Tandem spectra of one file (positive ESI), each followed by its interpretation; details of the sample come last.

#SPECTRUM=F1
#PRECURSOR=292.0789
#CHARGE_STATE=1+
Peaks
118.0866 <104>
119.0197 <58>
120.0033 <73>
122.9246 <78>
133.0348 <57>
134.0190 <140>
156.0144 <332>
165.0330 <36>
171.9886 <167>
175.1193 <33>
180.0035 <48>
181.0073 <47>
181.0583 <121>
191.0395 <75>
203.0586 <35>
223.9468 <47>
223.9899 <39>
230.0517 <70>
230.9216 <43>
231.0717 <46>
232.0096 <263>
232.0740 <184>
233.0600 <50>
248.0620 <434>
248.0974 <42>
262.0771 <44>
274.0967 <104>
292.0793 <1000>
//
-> Low-mass fragments fit 118.0866 C5H12NO2+. Elutes at 66 s.

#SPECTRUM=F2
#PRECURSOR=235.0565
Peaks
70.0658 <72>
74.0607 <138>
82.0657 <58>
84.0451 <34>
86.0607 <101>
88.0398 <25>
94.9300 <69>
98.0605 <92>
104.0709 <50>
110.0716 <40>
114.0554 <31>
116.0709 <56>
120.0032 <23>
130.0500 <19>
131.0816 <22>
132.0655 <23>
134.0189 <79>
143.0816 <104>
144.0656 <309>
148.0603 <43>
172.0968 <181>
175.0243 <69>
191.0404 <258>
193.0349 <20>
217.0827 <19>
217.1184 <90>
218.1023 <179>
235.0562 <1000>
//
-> Ion formula probably C6H13KN4NaO2+. Another ion of the same compound would help confirm this. Elutes at 67 s.

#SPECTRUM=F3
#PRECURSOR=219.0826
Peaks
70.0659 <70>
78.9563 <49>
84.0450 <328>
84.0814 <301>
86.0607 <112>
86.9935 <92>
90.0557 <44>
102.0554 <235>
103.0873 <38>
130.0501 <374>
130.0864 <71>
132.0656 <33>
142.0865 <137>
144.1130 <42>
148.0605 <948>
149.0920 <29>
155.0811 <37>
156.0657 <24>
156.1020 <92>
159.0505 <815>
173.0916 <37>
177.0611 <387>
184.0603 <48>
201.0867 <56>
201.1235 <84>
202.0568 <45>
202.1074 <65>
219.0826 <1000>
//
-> Unknown. Elutes at 67 s.

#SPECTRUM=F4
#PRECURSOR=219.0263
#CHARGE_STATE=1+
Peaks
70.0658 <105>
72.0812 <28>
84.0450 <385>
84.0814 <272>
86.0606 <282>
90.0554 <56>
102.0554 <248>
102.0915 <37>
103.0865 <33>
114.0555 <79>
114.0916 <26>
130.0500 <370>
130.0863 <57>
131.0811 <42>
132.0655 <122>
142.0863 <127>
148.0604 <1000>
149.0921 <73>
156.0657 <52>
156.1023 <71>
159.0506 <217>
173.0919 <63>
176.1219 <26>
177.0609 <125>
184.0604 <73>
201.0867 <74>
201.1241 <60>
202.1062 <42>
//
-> Low-mass fragments fit 130.0500 C5H8NO3+, 102.0554 C4H8NO2+, 90.0554 C3H8NO2+, 86.0606 C4H8NO+. Elutes at 68 s.

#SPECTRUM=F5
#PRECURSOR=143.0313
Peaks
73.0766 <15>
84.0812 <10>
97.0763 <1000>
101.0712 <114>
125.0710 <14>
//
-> Unassigned. Elutes at 68 s.

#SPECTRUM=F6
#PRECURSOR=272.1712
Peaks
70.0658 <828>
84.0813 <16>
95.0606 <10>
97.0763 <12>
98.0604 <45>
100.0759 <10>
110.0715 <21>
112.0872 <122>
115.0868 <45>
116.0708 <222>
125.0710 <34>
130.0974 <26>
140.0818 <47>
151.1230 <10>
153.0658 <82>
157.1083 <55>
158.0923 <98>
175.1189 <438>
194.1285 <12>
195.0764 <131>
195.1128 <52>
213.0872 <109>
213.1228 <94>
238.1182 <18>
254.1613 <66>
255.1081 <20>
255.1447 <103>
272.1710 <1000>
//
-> [M+H]+ of C11H21N5O3; a weak lead is Prolylarginine, N=C(N)NCCCC(NC(=O)C1CCCN1)C(=O)O or something close to it. Elutes at 69 s.
Structure candidates for C11H21N5O3 [M+H]+, most likely first: Prolylarginine, N=C(N)NCCCC(NC(=O)C1CCCN1)C(=O)O (0.60) | other (0.40)
Peak formulas, by exact mass: 70.0658 C4H8N+ | 98.0604 C5H8NO+ (C6H14N4O2 lost) | 112.0872 C5H10N3+ (C6H12N2O3 lost) | 115.0868 C5H11N2O+ (C6H11N3O2 lost) | 116.0708 C5H10NO2+ (C6H12N4O lost) | 125.0710 C6H9N2O+ (C5H13N3O2 lost) | 140.0818 C6H10N3O+ (C5H12N2O2 lost) | 153.0658 C7H9N2O2+ (C4H13N3O lost) | 157.1083 C6H13N4O+ (C5H9NO2 lost) | 158.0923 C6H12N3O2+ (C5H10N2O lost) | 175.1189 C6H15N4O2+ (C5H7NO lost) | 195.1128 C10H15N2O2+ (CH7N3O lost) | 213.1228 C10H17N2O3+ (CH5N3 lost) | 254.1613 C11H20N5O2+ (H2O lost) | 255.1447 C11H19N4O3+ (NH3 lost) | 272.1710 precursor

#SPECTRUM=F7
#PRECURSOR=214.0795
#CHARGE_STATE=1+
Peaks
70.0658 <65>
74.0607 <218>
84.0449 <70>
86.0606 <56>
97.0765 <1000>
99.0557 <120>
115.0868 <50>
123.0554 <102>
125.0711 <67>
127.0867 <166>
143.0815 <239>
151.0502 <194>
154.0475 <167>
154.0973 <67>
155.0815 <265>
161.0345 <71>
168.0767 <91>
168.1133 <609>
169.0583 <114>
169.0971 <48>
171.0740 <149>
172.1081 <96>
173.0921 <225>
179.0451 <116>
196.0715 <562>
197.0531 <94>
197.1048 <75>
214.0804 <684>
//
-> Tentatively 4-Hydroxycitrulline, NC(=O)NCC(O)CC(N)C(=O)O (C6H13N3O4, [M+Na]+). A better scan would help confirm this. Elutes at 70 s.
Structure candidates for C6H13N3O4 [M+Na]+, most likely first: 4-Hydroxycitrulline, NC(=O)NCC(O)CC(N)C(=O)O (0.58) | other (0.42)
Peak formulas, by exact mass: 70.0658 C4H8N+ (C2H5N2NaO4 lost) | 74.0607 C3H8NO+ (C3H5N2NaO3 lost) | 84.0449 C4H6NO+ (C2H7N2NaO3 lost) | 86.0606 C4H8NO+ (C2H5N2NaO3 lost) | 97.0765 C5H9N2+ (CH4NNaO4 lost) | 99.0557 C4H7N2O+ (C2H6NNaO3 lost) | 115.0868 C5H11N2O+ (CH2NNaO3 lost) | 123.0554 C6H7N2O+ (H6NNaO3 lost) | 125.0711 C6H9N2O+ (H4NNaO3 lost) | 127.0867 C6H11N2O+ (H2NNaO3 lost) | 143.0815 C6H11N2O2+ (H2NNaO2 lost) | 154.0475 C5H9NNaO3+ (CH4N2O lost) | 169.0583 C5H10N2NaO3+ (CH3NO lost) | 171.0740 C5H12N2NaO3+ (HNCO lost) | 197.0531 C6H10N2NaO4+ (NH3 lost) | 214.0804 precursor

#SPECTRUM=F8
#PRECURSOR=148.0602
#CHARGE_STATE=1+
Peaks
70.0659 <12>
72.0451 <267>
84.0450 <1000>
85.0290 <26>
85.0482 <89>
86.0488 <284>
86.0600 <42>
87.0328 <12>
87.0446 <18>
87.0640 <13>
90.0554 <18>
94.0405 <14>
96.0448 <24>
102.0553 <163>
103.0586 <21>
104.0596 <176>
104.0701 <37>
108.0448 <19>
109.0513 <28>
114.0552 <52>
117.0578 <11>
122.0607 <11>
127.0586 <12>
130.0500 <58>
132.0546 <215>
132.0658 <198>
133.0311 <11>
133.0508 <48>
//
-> [M+H]+ of C5H9NO4, probably glutamic acid, NC(CCC(=O)O)C(=O)O. Elutes at 70 s.
Structure candidates for C5H9NO4 [M+H]+, most likely first: glutamic acid, NC(CCC(=O)O)C(=O)O (0.80) | other (0.20)
Peak formulas, by exact mass: 72.0451 C3H6NO+ (C2H4O3 lost) | 84.0450 C4H6NO+ (CH2O2 + H2O lost) | 86.0600 C4H8NO+ (CH2O3 lost) | 102.0553 C4H8NO2+ (CH2O2 lost) | 130.0500 C5H8NO3+ (H2O lost)

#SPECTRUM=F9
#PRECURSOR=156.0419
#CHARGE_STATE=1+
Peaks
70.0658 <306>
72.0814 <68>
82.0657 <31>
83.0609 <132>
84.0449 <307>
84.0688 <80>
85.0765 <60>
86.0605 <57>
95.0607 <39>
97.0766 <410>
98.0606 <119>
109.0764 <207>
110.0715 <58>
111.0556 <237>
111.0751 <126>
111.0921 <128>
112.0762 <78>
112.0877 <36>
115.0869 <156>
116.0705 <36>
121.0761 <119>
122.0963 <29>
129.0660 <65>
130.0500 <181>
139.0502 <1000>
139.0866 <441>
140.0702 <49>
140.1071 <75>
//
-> Low-mass fragments fit 84.0449 C4H6NO+, 72.0814 C4H10N+. Commonly read as 84.0449 (glutamate or glutamine fragment), though other structures fit. Elutes at 72 s.

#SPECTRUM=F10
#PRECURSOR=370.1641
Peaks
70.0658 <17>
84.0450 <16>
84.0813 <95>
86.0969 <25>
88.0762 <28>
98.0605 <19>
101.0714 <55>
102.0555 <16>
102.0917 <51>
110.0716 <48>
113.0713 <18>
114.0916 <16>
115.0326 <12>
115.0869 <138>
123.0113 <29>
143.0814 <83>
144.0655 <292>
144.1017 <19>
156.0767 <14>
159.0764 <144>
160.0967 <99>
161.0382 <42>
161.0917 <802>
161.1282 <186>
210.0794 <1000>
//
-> Low-mass fragments fit 161.1282 C7H17N2O2+, 160.0967 C7H14NO3+, 159.0764 C6H11N2O3+, 144.0655 C6H10NO3+, 143.0814 C6H11N2O2+, 115.0869 C5H11N2O+, 102.0917 C5H12NO+, 101.0714 C4H9N2O+, 84.0813 C5H10N+. Elutes at 74 s.

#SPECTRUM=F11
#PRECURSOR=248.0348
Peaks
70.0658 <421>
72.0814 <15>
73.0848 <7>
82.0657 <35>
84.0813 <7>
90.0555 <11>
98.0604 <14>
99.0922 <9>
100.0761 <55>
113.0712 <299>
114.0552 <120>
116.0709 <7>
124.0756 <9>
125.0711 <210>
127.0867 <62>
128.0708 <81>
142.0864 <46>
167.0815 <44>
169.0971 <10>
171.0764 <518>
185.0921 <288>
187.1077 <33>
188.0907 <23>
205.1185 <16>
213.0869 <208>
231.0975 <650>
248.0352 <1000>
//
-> Low-mass fragments fit 128.0708 C6H10NO2+, 125.0711 C6H9N2O+, 114.0552 C5H8NO2+, 113.0712 C5H9N2O+, 100.0761 C5H10NO+, 82.0657 C5H8N+. Elutes at 74 s.

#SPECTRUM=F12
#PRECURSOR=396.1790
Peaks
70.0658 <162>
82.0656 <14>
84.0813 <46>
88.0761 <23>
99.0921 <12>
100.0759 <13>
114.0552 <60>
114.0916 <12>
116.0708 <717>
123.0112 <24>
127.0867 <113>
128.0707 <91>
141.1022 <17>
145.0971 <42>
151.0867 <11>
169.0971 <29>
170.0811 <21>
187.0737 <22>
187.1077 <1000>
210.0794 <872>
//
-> Low-mass fragments fit 128.0707 C6H10NO2+, 127.0867 C6H11N2O+, 116.0708 C5H10NO2+, 114.0552 C5H8NO2+. Elutes at 74 s.

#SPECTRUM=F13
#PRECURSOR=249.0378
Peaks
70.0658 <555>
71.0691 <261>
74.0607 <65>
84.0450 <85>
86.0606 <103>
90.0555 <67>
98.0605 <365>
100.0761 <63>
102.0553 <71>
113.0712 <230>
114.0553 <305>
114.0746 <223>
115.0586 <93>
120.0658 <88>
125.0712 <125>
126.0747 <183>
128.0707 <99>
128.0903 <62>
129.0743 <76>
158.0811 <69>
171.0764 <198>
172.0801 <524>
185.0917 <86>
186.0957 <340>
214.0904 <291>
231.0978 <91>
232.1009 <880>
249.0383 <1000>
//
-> Low-mass fragments fit 120.0658 C4H10NO3+, 114.0553 C5H8NO2+, 113.0712 C5H9N2O+, 102.0553 C4H8NO2+, 100.0761 C5H10NO+, 98.0605 C5H8NO+, 90.0555 C3H8NO2+, 86.0606 C4H8NO+, 84.0450 C4H6NO+. Elutes at 75 s.

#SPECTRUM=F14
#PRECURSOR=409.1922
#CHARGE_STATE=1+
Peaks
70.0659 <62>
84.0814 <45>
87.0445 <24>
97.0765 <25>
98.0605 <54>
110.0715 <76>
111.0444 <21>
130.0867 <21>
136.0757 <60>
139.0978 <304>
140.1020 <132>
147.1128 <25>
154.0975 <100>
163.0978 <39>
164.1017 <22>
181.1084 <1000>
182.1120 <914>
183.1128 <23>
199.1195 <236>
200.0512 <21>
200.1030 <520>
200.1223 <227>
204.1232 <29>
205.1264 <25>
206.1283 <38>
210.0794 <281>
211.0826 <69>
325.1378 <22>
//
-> Low-mass fragments fit 154.0975 C7H12N3O+, 139.0978 C6H11N4+, 136.0757 C8H10NO+, 110.0715 C5H8N3+, 98.0605 C5H8NO+. Elutes at 75 s.

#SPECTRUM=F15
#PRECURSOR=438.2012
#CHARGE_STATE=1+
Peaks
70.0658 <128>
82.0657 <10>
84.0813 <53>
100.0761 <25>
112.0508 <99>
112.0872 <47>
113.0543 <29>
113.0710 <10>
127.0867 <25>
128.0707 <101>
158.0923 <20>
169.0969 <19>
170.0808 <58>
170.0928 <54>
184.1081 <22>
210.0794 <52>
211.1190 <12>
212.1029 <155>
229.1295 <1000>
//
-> Low-mass fragments fit 170.0928 C7H12N3O2+, 128.0707 C6H10NO2+, 112.0508 C4H6N3O+, 84.0813 C5H10N+. Elutes at 76 s.

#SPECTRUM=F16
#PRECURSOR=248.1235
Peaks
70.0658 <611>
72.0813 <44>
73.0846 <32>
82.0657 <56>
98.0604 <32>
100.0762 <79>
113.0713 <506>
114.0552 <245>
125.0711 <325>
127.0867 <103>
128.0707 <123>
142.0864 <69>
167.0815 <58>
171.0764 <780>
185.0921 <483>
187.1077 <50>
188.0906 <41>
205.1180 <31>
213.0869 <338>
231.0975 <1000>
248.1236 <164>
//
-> [M+H]+ of C9H17N3O5; a weak lead is CC(NC(CCCNC(N)=O)C(=O)O)C(=O)O or something close to it. Elutes at 77 s.
Peak formulas, by exact mass: 70.0658 C4H8N+ (C5H10N2O5 lost) | 72.0813 C4H10N+ (C5H8N2O5 lost) | 82.0657 C5H8N+ (C4H10N2O5 lost) | 100.0762 C5H10NO+ (C4H8N2O4 lost) | 113.0713 C5H9N2O+ (C4H9NO4 lost) | 114.0552 C5H8NO2+ (C4H10N2O3 lost) | 125.0711 C6H9N2O+ (C3H9NO4 lost) | 127.0867 C6H11N2O+ (C3H7NO4 lost) | 128.0707 C6H10NO2+ (C3H8N2O3 lost) | 142.0864 C7H12NO2+ (C2H6N2O3 lost) | 167.0815 C8H11N2O2+ (CH7NO3 lost) | 171.0764 C7H11N2O3+ (C2H7NO2 lost) | 185.0921 C8H13N2O3+ (CH5NO2 lost) | 187.1077 C8H15N2O3+ (CH3NO2 lost) | 213.0869 C9H13N2O4+ (H2O + NH3 lost) | 231.0975 C9H15N2O5+ (NH3 lost) | 248.1236 precursor

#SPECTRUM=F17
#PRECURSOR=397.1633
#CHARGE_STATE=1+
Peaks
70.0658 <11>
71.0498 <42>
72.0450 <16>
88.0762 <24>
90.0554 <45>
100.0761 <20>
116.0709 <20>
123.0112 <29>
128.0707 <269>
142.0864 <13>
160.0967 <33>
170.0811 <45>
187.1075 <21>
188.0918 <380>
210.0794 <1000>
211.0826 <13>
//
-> Low-mass fragments fit 128.0707 C6H10NO2+. Formula candidates: C15H29N2O8S+ 0.29. Elutes at 81 s.

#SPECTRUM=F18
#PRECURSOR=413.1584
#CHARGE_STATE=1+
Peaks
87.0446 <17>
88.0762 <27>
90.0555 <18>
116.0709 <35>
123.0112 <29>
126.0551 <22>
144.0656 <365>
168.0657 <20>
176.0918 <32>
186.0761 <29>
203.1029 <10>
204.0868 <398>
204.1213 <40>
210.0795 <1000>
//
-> Mass differences fit C8H13NO5 to 210.0795. Low-mass fragments fit 144.0656 C6H10NO3+. Formula candidates: C15H29N2O9S+ 0.15; C17H26N4O6P+ 0.08. Elutes at 81 s.

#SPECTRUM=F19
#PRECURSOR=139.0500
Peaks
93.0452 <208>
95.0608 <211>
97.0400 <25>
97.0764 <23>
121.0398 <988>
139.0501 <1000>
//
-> [M+H]+ of C6H6N2O2, probably Urocanic acid, O=C(O)C=Cc1cnc[nH]1. Likely class: Azoles. Elutes at 83 s.
Structure candidates for C6H6N2O2 [M+H]+, most likely first: Urocanic acid, O=C(O)C=Cc1cnc[nH]1 (0.81) | other (0.19)
Peak formulas, by exact mass: 93.0452 C5H5N2+ (CH2O2 lost) | 95.0608 C5H7N2+ (CO2 lost) | 121.0398 C6H5N2O+ (H2O lost) | 139.0501 precursor

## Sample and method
Sample origin: Streptomyces clavuligerus
Acquired on: Q Exactive
Study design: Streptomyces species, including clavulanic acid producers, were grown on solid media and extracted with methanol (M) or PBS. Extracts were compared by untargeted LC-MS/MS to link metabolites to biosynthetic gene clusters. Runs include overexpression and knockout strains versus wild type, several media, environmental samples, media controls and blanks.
Genotype: nocE overexpression
Extract: methanol
Data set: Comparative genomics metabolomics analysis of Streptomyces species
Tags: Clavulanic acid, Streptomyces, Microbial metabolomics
